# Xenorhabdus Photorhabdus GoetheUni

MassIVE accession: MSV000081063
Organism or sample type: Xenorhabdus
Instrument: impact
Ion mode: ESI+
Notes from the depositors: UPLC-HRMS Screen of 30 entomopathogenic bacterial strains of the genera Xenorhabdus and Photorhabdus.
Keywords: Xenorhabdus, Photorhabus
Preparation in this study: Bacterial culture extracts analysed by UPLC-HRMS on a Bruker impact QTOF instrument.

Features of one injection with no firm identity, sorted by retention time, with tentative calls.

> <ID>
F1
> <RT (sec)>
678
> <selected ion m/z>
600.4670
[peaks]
131.067 [5] [C6H11O3+]  133.084 [100] [C6H13O3+]  134.087 [12]  177.112 [44] [C8H17O4+]  221.139 [8]
226.952 [5]  265.167 [9]  315.279 [7]  327.200 [6] [C14H31O8+]  415.255 [65]
416.258 [16]  417.254 [7]  538.291 [5]  600.472 [23]
ID: [M+NH4]+ of C30H62O10; a weak lead is Polidocanol, CCCCCCCCCCCCOCCOCCOCCOCCOCCOCCOCCOCCOCCO or something close to it. Confidence 0.67.
Candidates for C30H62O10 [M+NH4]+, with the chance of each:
  Polidocanol, CCCCCCCCCCCCOCCOCCOCCOCCOCCOCCOCCOCCOCCO (67%)
  other (33%)

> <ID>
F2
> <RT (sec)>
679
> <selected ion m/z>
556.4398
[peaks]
131.068 [5] [C6H11O3+]  133.085 [97] [C6H13O3+]  134.088 [9]  177.111 [39] [C8H17O4+]  178.114 [7]
216.923 [4]  221.139 [9]  265.166 [6]  283.177 [9]  327.201 [6] [C14H31O8+]
371.227 [100] [C16H35O9+ loss of C12H27N]  371.285 [7]  372.231 [18]  556.445 [11]
ID: [M+NH4]+ of C28H58O9; a weak lead is Octaethylene glycol monododecyl ether, CCCCCCCCCCCCOCCOCCOCCOCCOCCOCCOCCOCCO or something close to it. Confidence 0.64.
Candidates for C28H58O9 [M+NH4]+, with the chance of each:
  Octaethylene glycol monododecyl ether, CCCCCCCCCCCCOCCOCCOCCOCCOCCOCCOCCOCCO (64%)
  other (36%)

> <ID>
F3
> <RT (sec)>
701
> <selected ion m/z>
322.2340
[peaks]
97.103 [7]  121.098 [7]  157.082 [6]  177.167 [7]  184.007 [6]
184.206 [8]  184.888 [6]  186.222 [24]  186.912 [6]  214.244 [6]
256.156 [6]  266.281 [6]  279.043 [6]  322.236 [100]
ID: The ion is C17H33NNaO3+. Another ion of the same compound would help confirm this.

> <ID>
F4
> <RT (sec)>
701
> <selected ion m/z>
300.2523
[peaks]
97.097 [3]  100.038 [100] [C4H6NO2+]  101.040 [3]  105.069 [11] [C8H9+ loss of C9H25NO3]  111.118 [3]
118.050 [36] [C4H8NO3+ loss of C13H26]  119.030 [5]  133.068 [5]  184.890 [5]  186.999 [6]
201.041 [3]  209.129 [4]  258.243 [5]  298.345 [63]
ID: Ion formula probably C17H34NO3+. A better scan would help confirm this. Confidence 0.76.

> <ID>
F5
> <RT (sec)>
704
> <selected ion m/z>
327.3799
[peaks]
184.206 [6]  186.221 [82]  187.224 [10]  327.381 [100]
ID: The ion is C22H48N+. What was isolated is the M+1 isotope of that ion. Confidence 0.98.

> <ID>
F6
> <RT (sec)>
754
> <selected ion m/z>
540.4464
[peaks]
131.071 [5]  133.085 [97]  134.089 [10]  154.086 [6] [C8H12NO2+]  177.111 [31]
178.113 [4]  211.146 [5] [C16H19+]  239.148 [5] [C10H23O6+]  283.174 [13] [C12H27O7+]  327.201 [100] [C14H31O8+]
328.206 [10]  523.418 [6] [C28H59O8+ loss of NH3]  537.251 [7]  540.445 [9] [C28H62NO8+ (precursor)]
ID: Ion C28H62NO8+, likely [M+NH4]+ of C28H58O8; structure open. Likely class: Organooxygen compounds. Confidence 0.81.
Candidates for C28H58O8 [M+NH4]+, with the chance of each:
  CCCCCCCCCCCCCCOCCOCCOCCOCCOCCOCCOCCO (51%)
  CCCCCCCCCCCCC(C)OCCOCCOCCOCCOCCOCCOCCO (in silico) (3%)
  other (46%)

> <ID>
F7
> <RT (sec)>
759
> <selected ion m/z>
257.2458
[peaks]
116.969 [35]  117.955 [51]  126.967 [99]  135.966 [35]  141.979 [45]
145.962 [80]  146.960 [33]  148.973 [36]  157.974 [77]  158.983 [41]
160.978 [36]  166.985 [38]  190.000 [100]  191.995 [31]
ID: Ion formula probably C16H33O2+. Another ion of the same compound would help confirm this. Some main peaks are unassigned, so the spectrum may be mixed.

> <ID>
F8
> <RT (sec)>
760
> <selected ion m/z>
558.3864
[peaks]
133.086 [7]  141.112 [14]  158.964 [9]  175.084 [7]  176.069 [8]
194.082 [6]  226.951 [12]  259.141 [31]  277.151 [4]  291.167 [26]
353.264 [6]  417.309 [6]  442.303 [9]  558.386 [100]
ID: Not annotated.

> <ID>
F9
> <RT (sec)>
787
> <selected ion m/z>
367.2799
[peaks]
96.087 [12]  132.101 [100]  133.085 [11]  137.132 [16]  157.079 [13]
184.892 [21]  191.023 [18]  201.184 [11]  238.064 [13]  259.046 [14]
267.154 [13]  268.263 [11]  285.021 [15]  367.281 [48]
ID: Fragments with one fitting formula: 137.132 C10H17+.

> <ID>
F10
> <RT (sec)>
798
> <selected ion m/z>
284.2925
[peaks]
95.084 [4] [C7H11+ loss of C11H27NO]  97.100 [3] [C7H13+ loss of C11H25NO]  102.090 [11] [C5H12NO+ loss of C13H26]  105.067 [3]  109.098 [1] [C8H13+ loss of C10H25NO]
116.104 [5]  122.103 [1]  130.120 [3] [C7H16NO+ loss of C11H22]  134.982 [1]  144.138 [2] [C8H18NO+ loss of C10H20]
191.083 [1]  192.094 [1]  228.901 [1]  284.294 [100] [C18H38NO+ (precursor)]
ID: Ion formula probably C18H38NO+. Confidence 0.86.
Candidates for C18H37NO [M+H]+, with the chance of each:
  Dodecanamide, N-hexyl-, CCCCCCCCCCCC(=O)NCCCCCC (7%)
  N-ethylpalmitamide, CCCCCCCCCCCCCCCC(=O)NCC (4%)
  other (89%)

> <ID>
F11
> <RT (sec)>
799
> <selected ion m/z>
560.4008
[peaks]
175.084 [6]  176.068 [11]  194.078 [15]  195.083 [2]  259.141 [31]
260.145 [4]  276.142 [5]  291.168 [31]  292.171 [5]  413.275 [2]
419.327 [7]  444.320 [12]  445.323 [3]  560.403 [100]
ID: Candidate ion formulas, none certain: C30H59NO6P+ 0.16.

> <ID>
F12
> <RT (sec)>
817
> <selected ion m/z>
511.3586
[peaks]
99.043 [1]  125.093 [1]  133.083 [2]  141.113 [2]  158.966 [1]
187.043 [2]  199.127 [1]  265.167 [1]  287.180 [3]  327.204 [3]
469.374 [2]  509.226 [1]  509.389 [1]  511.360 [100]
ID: No confident match or formula.

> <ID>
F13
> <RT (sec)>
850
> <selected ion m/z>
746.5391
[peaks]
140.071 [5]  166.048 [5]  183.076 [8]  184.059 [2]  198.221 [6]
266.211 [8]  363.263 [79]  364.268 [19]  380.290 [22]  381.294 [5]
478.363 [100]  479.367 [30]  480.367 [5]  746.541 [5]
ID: Candidate ion formulas, none certain: C40H76NO11+ 0.25.

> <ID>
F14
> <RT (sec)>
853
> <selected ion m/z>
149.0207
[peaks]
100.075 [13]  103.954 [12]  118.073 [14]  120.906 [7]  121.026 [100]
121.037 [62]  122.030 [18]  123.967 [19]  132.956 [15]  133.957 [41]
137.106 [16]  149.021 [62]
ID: Mass differences fit CO to 121.026.

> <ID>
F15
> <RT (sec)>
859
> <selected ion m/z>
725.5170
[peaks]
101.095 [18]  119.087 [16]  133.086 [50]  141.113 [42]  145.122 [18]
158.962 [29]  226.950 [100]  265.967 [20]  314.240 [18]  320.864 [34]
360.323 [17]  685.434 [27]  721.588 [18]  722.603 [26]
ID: Unknown.
